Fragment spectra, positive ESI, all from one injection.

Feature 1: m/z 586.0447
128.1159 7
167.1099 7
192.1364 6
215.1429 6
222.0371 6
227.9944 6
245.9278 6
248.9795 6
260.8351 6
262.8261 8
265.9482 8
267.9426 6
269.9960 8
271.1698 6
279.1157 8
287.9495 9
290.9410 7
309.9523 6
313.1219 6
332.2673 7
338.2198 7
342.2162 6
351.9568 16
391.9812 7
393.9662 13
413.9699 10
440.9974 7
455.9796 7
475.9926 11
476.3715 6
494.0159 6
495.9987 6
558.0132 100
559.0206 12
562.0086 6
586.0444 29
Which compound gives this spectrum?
Neutral losses: C2H4 to 558.0132. Ranked ion formulas (unconfirmed): C15H23N3NaO16P2+, score 0.11. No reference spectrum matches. Elutes at 10.2 min.

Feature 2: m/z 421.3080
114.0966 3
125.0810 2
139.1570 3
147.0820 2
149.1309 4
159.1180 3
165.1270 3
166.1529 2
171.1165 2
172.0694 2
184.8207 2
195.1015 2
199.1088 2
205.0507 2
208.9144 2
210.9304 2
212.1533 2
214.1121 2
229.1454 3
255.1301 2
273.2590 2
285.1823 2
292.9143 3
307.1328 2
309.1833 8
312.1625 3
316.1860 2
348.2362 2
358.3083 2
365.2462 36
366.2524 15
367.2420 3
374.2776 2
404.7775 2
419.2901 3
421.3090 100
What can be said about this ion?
Neutral losses: C4H8 to 365.2462. Ranked ion formulas (unconfirmed): C24H41N2O4+, score 0.12. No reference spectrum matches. Elutes at 10.2 min.

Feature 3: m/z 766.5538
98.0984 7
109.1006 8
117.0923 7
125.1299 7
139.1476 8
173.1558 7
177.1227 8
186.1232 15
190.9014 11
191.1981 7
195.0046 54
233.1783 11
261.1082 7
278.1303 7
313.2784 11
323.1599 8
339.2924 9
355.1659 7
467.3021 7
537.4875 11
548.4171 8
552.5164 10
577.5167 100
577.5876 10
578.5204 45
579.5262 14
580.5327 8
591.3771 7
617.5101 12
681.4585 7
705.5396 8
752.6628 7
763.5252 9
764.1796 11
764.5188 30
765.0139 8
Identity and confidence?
Ion C40H81NO10P+, likely [M+NH4]+ of C40H77O10P; structure open. Elutes at 10.2 min.
Peaks:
- 109.1006: C8H13+
- 117.0923: C6H13O2+
- 139.1476: C10H19+
- 195.0046: C5H8O6P+
- 261.1082: C8H22O7P+
- 537.4875: C34H65O4+
- 552.5164: C38H66NO+
- 580.5327: C36H70NO4+
- 705.5396: C39H78O8P+

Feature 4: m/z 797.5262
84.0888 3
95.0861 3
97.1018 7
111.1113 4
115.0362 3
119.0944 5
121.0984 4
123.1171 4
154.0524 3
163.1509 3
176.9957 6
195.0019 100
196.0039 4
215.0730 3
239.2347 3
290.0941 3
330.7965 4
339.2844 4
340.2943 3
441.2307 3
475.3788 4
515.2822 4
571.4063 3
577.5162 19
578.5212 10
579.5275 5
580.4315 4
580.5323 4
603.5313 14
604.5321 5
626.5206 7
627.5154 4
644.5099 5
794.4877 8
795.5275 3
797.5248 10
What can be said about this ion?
Ion formula probably C42H79NaO10P+. Elutes at 10.2 min.
Peaks:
- 97.1018: C7H13+
- 797.5248: C42H79NaO10P+ precursor

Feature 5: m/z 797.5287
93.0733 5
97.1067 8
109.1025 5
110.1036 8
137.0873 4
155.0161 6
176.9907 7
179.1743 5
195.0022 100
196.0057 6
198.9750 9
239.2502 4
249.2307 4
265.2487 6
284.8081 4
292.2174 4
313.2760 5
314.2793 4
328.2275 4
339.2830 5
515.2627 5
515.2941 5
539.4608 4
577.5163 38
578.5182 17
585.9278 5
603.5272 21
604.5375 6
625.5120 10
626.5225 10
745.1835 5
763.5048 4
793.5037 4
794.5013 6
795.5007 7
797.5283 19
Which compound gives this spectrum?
Ion formula probably C42H79NaO10P+. Elutes at 10.3 min.
Peaks:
- 109.1025: C8H13+
- 195.0022: C3H9NaO6P+
- 198.9750: C5H5NaO5P+
- 265.2487: C16H34NaO+
- 313.2760: C19H37O3+
- 515.2941: C23H48O10P+
- 797.5283: C42H79NaO10P+ precursor

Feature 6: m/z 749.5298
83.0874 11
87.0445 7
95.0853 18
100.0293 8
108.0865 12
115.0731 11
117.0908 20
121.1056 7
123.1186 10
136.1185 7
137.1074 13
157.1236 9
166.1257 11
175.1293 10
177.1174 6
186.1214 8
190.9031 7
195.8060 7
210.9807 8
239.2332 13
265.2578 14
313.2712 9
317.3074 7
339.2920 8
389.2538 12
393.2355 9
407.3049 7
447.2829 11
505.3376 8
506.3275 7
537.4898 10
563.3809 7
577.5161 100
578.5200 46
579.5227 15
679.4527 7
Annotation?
Ion formula probably C40H78O10P+. Elutes at 10.4 min.
Peaks:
- 83.0874: C6H11+
- 87.0445: C4H7O2+
- 95.0853: C7H11+
- 117.0908: C6H13O2+
- 123.1186: C9H15+
- 157.1236: C9H17O2+
- 313.2712: C19H37O3+
- 317.3074: C19H41O3+
- 339.2920: C21H39O3+
- 389.2538: C20H37O7+
- 447.2829: C23H44O6P+
- 537.4898: C34H65O4+
- 679.4527: C35H68O10P+

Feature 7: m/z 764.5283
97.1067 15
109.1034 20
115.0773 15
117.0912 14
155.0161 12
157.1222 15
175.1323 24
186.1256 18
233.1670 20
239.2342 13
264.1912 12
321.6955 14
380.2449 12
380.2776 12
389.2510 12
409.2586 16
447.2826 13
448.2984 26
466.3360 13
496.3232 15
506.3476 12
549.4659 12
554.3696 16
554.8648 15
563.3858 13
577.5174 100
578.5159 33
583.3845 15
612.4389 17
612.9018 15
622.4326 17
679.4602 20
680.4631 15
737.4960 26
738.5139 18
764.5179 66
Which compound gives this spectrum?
Fragments with one fitting formula: 115.0773 C6H11O2+. Formula: undetermined. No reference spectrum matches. Elutes at 10.6 min.

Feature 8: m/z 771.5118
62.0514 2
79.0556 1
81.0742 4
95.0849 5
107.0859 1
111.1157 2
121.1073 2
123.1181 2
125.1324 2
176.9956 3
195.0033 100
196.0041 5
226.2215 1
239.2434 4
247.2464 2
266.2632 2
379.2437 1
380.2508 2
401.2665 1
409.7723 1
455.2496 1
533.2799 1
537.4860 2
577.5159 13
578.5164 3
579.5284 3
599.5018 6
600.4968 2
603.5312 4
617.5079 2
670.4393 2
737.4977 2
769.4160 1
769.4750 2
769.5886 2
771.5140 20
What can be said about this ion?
Ion C40H77NaO10P+, likely [M+Na]+ of C40H77O10P; structure open. Elutes at 10.6 min.

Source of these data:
Source given for the study: environmental samples
Mass spectrometer: maXis
Preparation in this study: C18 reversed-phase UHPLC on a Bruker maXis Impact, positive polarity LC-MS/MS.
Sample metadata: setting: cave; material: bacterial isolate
Study: Cave Bacteria Metabolic Profiling
Keywords: Cave Bacteria
